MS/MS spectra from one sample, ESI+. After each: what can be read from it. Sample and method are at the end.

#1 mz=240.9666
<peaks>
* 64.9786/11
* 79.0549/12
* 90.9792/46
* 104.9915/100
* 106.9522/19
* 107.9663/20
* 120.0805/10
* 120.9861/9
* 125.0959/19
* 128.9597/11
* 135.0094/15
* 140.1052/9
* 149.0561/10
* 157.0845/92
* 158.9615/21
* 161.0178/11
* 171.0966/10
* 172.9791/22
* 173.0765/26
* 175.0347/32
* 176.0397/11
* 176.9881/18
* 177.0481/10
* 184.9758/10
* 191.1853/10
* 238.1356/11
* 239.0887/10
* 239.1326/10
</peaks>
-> No confident formula. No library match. Eluted at 11.1 min.

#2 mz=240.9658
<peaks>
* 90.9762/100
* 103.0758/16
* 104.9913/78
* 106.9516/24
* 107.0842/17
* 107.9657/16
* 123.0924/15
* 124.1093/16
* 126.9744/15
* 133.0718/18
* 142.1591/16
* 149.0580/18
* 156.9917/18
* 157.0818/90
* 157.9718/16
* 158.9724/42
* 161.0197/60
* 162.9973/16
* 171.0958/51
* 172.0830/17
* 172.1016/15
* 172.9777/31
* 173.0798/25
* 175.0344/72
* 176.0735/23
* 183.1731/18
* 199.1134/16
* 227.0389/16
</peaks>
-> No confident formula. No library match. Eluted at 11.2 min.

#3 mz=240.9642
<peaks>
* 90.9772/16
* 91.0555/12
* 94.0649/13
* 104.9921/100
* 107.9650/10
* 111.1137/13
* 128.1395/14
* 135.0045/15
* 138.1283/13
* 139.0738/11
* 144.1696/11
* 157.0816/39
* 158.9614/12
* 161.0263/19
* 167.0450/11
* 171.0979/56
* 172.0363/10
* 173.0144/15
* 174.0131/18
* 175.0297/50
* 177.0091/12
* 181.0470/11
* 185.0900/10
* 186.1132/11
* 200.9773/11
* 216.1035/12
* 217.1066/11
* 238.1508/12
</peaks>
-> No confident formula. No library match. Eluted at 11.2 min.

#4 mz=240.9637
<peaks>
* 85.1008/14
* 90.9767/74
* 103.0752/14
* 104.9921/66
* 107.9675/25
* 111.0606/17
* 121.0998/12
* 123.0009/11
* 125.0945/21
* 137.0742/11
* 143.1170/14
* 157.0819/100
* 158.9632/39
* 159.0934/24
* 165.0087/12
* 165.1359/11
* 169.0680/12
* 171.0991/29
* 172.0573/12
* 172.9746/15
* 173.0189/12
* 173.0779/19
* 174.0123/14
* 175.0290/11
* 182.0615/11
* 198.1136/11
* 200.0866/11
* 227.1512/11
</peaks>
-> No confident formula. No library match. Eluted at 11.2 min.

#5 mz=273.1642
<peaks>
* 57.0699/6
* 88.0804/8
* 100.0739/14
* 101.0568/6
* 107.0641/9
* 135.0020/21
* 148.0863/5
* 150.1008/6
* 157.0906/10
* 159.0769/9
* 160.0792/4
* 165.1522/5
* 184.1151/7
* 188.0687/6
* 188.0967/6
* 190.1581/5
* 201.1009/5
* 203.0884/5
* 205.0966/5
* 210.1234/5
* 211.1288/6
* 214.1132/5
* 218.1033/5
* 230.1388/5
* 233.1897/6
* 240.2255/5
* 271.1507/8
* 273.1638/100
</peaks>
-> Low-mass fragments fit 57.0699 C4H9+. No confident formula. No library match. Eluted at 11.5 min.

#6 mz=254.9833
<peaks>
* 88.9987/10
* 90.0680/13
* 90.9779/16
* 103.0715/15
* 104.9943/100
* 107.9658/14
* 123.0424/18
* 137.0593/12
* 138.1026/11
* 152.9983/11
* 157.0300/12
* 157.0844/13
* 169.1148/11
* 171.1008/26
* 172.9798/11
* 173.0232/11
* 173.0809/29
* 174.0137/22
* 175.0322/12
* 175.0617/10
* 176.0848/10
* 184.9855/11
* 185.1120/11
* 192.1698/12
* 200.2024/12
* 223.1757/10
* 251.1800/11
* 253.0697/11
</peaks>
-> No confident formula. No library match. Eluted at 12.1 min.

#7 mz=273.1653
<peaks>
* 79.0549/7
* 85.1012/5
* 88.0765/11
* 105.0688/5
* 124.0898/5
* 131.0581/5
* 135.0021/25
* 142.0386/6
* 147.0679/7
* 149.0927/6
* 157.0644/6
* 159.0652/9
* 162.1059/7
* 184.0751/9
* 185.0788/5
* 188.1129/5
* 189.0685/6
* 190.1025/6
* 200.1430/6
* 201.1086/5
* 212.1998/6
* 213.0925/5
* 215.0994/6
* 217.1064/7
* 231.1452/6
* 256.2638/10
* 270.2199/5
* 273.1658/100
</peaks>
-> Low-mass fragments fit 85.1012 C6H13+, 79.0549 C6H7+. No confident formula. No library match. Eluted at 12.1 min.

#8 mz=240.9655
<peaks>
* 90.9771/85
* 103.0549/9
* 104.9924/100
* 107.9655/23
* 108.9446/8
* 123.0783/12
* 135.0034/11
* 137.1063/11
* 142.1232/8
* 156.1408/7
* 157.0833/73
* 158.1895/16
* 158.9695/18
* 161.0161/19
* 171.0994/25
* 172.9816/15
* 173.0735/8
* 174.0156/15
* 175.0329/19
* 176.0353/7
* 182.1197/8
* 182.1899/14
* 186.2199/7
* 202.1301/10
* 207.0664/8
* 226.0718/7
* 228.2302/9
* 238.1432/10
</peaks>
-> No confident formula. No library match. Eluted at 12.1 min.

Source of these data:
Organism: Pseudomonas aeruginosa
Instrument: maXis
Run details: strain: PA14; method: Bruker maXis LC-MS/MS
Project: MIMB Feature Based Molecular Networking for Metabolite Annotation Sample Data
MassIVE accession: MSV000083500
